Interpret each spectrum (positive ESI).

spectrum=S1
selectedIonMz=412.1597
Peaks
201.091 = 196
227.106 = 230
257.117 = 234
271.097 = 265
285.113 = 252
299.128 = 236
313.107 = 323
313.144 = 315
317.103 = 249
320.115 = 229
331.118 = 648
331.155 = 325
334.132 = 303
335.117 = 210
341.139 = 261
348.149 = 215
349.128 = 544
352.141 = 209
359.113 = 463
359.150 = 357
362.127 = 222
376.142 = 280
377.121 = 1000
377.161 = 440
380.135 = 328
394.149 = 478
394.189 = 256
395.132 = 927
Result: Composition C19H26NO9+; not identified further. RT = 3.9 min

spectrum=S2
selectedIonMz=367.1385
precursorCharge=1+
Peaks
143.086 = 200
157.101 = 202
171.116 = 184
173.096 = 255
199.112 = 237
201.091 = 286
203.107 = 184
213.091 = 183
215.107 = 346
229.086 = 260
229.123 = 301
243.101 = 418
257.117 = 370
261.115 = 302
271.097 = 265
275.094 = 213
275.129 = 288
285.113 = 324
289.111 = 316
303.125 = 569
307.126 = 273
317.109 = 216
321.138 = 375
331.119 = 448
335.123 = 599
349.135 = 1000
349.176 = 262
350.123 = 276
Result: Small ions: 171.116 C13H15+, 157.101 C12H13+, 143.086 C11H11+. No formula scored well. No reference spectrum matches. RT = 3.9 min

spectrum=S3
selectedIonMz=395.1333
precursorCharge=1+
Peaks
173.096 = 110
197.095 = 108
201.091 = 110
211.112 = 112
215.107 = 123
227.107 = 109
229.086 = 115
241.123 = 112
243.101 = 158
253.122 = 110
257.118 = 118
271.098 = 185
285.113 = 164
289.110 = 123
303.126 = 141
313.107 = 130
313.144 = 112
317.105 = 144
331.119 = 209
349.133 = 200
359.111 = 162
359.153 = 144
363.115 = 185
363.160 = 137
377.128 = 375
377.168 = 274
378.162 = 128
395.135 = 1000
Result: Ion C19H23O9+, likely [M+H]+ of C19H22O9; structure open. RT = 3.9 min

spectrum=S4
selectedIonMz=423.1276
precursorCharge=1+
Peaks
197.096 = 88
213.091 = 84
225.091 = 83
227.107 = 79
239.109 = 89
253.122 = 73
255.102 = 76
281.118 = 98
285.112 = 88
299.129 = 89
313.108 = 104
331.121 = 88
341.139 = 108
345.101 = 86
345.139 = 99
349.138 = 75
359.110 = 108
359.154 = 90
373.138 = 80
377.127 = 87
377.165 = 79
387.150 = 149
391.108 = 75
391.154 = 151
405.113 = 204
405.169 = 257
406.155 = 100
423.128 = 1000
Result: Composition C20H23O10+; not identified further. A better scan would help confirm this. RT = 4.0 min

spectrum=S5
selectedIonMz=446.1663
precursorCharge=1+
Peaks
103.039 = 239 (C4H7O3+)
173.097 = 263 (C12H13O+)
215.107 = 251 (C14H15O2+)
217.086 = 304 (C13H13O3+)
243.101 = 319 (C15H15O3+)
245.081 = 251 (C14H13O4+)
259.096 = 333
273.112 = 255 (C16H17O4+ (loss of C3H11NO7))
287.092 = 239 (C16H15O5+ (loss of C3H13NO6))
287.128 = 243 (C17H19O4+ (loss of C2H9NO7))
301.107 = 291 (C17H17O5+ (loss of C2H11NO6))
305.101 = 303 (C16H17O6+ (loss of C3H11NO5))
315.085 = 258 (C17H15O6+ (loss of C2H13NO5))
315.123 = 247 (C18H19O5+ (loss of CH9NO6))
319.118 = 281 (C17H19O6+ (loss of C2H9NO5))
323.114 = 237 (C16H19O7+ (loss of C3H9NO4))
333.097 = 541 (C17H17O7+ (loss of C2H11NO4))
347.112 = 461 (C18H19O7+ (loss of CH9NO4))
347.150 = 275
351.107 = 578 (C17H19O8+ (loss of C2H9NO3))
365.123 = 697 (C18H21O8+ (loss of CH7NO3))
375.146 = 354
379.100 = 409
383.132 = 495
393.114 = 821
393.156 = 312
411.125 = 1000
429.135 = 302
Result: Ion C19H28NO11+, likely [M+NH4]+ of C19H24O11; structure open. RT = 4.0 min

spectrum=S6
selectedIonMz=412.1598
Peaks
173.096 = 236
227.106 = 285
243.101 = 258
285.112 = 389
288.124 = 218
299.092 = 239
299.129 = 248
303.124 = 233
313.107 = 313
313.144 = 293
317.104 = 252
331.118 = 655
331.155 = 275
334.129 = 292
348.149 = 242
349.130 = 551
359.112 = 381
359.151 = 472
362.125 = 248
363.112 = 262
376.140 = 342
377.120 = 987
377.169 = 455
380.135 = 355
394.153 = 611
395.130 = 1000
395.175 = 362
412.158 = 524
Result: Composition C19H26NO9+; not identified further. RT = 4.0 min

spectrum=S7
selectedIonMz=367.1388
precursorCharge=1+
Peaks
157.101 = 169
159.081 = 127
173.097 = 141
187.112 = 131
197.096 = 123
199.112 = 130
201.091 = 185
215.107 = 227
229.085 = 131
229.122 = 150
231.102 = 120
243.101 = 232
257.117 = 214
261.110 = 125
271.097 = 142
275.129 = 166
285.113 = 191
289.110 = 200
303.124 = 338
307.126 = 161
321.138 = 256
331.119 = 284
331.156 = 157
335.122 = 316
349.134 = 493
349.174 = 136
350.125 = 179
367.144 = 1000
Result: Mass differences fit 2 H2O to 331.119, CH2O2 + H2O to 303.124. Small ions: 157.101 C12H13+. No formula scored well. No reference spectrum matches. RT = 4.0 min

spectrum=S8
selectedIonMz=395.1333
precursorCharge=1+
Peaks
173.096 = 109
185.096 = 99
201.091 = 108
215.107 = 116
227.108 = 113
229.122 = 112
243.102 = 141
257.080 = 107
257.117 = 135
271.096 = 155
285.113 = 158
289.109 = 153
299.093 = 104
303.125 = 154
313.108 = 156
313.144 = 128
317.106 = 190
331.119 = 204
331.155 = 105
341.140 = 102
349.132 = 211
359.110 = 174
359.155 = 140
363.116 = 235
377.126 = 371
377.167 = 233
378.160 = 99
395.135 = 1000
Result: Ion C19H23O9+, likely [M+H]+ of C19H22O9; structure open. RT = 4.0 min

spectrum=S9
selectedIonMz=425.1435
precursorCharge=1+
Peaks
173.096 = 131 (C12H13O+)
213.091 = 170 (C14H13O2+)
215.107 = 133 (C14H15O2+)
227.108 = 152 (C15H15O2+ (loss of C5H10O8))
229.121 = 135
239.108 = 143
241.088 = 135
243.102 = 129 (C15H15O3+ (loss of C5H10O7))
255.102 = 148 (C16H15O3+ (loss of C4H10O7))
257.116 = 146
269.118 = 146 (C17H17O3+ (loss of C3H8O7))
273.113 = 172 (C16H17O4+ (loss of C4H8O6))
283.097 = 151 (C17H15O4+ (loss of C3H10O6))
301.107 = 225 (C17H17O5+ (loss of C3H8O5))
315.124 = 225
329.103 = 219
333.136 = 136
343.119 = 211 (C19H19O6+ (loss of CH6O4))
347.115 = 221
361.129 = 275 (C19H21O7+ (loss of CH2O2 + H2O))
375.108 = 172 (C19H19O8+ (loss of CH6O2))
379.141 = 158
389.119 = 220
389.164 = 132
393.124 = 223
407.133 = 422 (C20H23O9+ (loss of H2O))
407.180 = 168
425.145 = 1000 (C20H25O10+ precursor)
Result: Ion C20H25O10+, likely [M+H]+ of C20H24O10; structure open. RT = 4.1 min

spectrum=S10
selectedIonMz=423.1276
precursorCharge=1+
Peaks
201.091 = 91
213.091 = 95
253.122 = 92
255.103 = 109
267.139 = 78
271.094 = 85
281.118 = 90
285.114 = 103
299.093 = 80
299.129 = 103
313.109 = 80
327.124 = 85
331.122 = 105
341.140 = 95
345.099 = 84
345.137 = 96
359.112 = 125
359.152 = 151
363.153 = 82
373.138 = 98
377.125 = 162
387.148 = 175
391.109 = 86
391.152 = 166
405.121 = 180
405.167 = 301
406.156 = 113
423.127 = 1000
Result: Ion formula probably C20H23O10+. A better scan would help confirm this. RT = 4.1 min

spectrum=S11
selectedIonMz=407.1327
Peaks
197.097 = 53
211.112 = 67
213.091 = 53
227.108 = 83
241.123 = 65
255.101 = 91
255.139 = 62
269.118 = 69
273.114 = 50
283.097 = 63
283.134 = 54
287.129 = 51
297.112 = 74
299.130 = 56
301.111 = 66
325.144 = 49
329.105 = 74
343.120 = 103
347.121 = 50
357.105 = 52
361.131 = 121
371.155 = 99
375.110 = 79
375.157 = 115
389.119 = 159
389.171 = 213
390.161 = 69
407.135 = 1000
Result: Probably not a sample metabolite as such: calcium adduct ion, CaC18H27N2O4S+. RT = 4.1 min

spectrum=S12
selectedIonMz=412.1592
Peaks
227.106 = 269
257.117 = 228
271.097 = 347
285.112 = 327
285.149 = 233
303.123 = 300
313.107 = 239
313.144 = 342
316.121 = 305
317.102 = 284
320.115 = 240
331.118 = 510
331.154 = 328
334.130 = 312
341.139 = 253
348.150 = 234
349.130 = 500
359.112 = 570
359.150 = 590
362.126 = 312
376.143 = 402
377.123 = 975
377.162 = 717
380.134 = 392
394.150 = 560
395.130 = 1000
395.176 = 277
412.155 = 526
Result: Mass differences fit CH4O to 380.134, H2O + NH3 to 377.123. No formula scored well. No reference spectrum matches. RT = 4.1 min

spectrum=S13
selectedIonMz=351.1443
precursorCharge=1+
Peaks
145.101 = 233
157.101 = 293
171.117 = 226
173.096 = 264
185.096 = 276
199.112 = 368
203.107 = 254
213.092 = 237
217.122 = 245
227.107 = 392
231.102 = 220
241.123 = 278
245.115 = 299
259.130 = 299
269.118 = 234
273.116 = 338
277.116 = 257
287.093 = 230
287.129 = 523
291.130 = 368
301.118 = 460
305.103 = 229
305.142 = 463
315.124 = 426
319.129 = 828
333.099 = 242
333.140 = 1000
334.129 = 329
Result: Mass differences fit 2 H2O to 315.124, C2H6O to 305.103, CH2O2 + H2O to 287.129. Small ions: 171.117 C13H15+, 157.101 C12H13+, 145.101 C11H13+. No formula scored well. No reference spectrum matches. RT = 4.1 min

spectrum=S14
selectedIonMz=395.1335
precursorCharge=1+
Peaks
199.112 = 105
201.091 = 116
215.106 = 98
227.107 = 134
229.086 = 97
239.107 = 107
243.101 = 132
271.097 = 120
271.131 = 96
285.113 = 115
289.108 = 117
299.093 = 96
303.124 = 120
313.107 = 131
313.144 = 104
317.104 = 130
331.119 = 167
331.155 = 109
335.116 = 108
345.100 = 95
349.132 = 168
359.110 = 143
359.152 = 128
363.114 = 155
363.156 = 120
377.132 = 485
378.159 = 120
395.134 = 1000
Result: Ion C19H23O9+, likely [M+H]+ of C19H22O9; structure open. RT = 4.1 min

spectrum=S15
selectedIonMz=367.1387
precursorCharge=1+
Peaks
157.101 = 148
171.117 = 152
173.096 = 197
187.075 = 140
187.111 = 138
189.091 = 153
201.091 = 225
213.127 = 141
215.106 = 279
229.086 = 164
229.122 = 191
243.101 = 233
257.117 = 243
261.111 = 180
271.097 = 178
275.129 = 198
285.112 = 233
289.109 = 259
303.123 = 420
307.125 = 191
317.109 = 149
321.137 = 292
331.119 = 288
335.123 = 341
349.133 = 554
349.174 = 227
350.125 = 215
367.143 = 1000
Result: Mass differences fit CH2O2 + H2O to 303.123, C6H12O6 to 187.075. Small ions: 171.117 C13H15+, 157.101 C12H13+. No formula scored well. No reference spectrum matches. RT = 4.1 min

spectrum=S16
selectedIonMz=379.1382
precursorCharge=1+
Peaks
157.101 = 71 (C12H13+)
169.101 = 119 (C13H13+)
171.117 = 79 (C13H15+)
173.096 = 77 (C12H13O+)
183.117 = 79 (C14H15+ (loss of C5H8O8))
185.096 = 114 (C13H13O+ (loss of C6H10O7))
199.112 = 93 (C14H15O+ (loss of C5H8O7))
213.091 = 79 (C14H13O2+ (loss of C5H10O6))
215.107 = 71 (C14H15O2+ (loss of C5H8O6))
227.107 = 110 (C15H15O2+ (loss of C4H8O6))
231.101 = 70 (C14H15O3+ (loss of C5H8O5))
241.122 = 120 (C16H17O2+ (loss of C3H6O6))
255.101 = 136 (C16H15O3+ (loss of C3H8O5))
259.095 = 70
269.118 = 120 (C17H17O3+ (loss of C2H6O5))
273.114 = 92
287.129 = 133 (C17H19O4+ (loss of C2H4O4))
297.113 = 103 (C18H17O4+ (loss of CH6O4))
301.111 = 103
315.124 = 179
319.122 = 99
333.138 = 159
343.120 = 126
347.123 = 182
347.161 = 82
361.130 = 324
361.178 = 140
379.141 = 1000 (C19H23O8+ precursor)
Result: Ion C19H23O8+, likely [M+H]+ of C19H22O8; structure open. RT = 4.2 min

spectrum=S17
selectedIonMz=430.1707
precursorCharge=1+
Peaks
201.091 = 217 (C13H13O2+)
227.107 = 241 (C15H15O2+)
231.102 = 229 (C14H15O3+ (loss of C5H13NO7))
247.097 = 214 (C14H15O4+ (loss of C5H13NO6))
257.118 = 209 (C16H17O3+ (loss of C3H11NO7))
261.113 = 213 (C15H17O4+ (loss of C4H11NO6))
271.097 = 260 (C16H15O4+ (loss of C3H13NO6))
275.128 = 265 (C16H19O4+ (loss of C3H9NO6))
285.112 = 265 (C17H17O4+ (loss of C2H11NO6))
289.107 = 386 (C16H17O5+ (loss of C3H11NO5))
303.123 = 357 (C17H19O5+ (loss of C2H9NO5))
317.102 = 356 (C17H17O6+ (loss of C2H11NO4))
321.134 = 281 (C17H21O6+ (loss of C2H7NO4))
331.117 = 469 (C18H19O6+ (loss of CH9NO4))
331.155 = 297
335.113 = 458 (C17H19O7+ (loss of C2H9NO3))
349.129 = 616 (C18H21O7+ (loss of CH7NO3))
353.124 = 209 (C17H21O8+ (loss of C2H7NO2))
359.113 = 252 (C19H19O7+ (loss of H9NO3))
359.148 = 239
363.108 = 325 (C18H19O8+ (loss of CH9NO2))
367.140 = 463 (C18H23O8+ (loss of CH5NO2))
377.121 = 750
377.166 = 286
389.118 = 240
395.132 = 1000
395.172 = 234
413.146 = 380
Result: Ion C19H28NO10+, likely [M+NH4]+ of C19H24O10; structure open. RT = 4.2 min

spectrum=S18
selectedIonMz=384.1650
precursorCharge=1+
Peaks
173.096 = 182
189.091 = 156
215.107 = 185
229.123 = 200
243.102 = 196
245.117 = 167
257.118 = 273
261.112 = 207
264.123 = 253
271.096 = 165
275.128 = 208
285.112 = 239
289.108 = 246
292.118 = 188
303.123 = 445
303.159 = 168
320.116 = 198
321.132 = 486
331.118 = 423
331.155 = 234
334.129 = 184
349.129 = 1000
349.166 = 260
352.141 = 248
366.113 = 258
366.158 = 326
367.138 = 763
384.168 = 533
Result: Mass differences fit NH3 to 367.138, H2O + NH3 to 349.129. No formula scored well. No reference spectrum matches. RT = 4.2 min

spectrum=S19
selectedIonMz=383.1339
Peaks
173.096 = 282 (C12H13O+)
185.096 = 251 (C13H13O+ (loss of C5H10O8))
189.091 = 245 (C12H13O2+ (loss of C6H10O7))
199.112 = 260 (C14H15O+ (loss of C4H8O8))
201.091 = 265 (C13H13O2+ (loss of C5H10O7))
213.092 = 242 (C14H13O2+ (loss of C4H10O7))
215.107 = 315 (C14H15O2+ (loss of C4H8O7))
217.086 = 277 (C13H13O3+ (loss of C5H10O6))
227.106 = 249 (C15H15O2+ (loss of C3H8O7))
229.122 = 233 (C15H17O2+ (loss of C3H6O7))
231.101 = 285 (C14H15O3+ (loss of C4H8O6))
245.116 = 243 (C15H17O3+ (loss of C3H6O6))
259.096 = 348 (C15H15O4+ (loss of C3H8O5))
273.113 = 410 (C16H17O4+ (loss of C2H6O5))
277.109 = 270
287.092 = 281
301.107 = 325 (C17H17O5+ (loss of CH6O4))
301.143 = 280
305.104 = 392
319.119 = 383
337.131 = 322
347.113 = 367 (C18H19O7+ (loss of 2 H2O))
347.151 = 292
351.114 = 241
365.122 = 536
365.172 = 233
366.162 = 251
383.134 = 1000 (C18H23O9+ precursor)
Result: Ion C18H23O9+, likely [M+H]+ of C18H22O9; structure open. RT = 4.2 min

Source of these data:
Source given for the study: environmental samples
MS platform: Q Exactive
Run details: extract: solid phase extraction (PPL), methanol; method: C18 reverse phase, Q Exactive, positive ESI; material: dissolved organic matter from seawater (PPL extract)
Project: Lab ETNP 2017 and 2018
Tags: DOM, marine metabolomes
Accession: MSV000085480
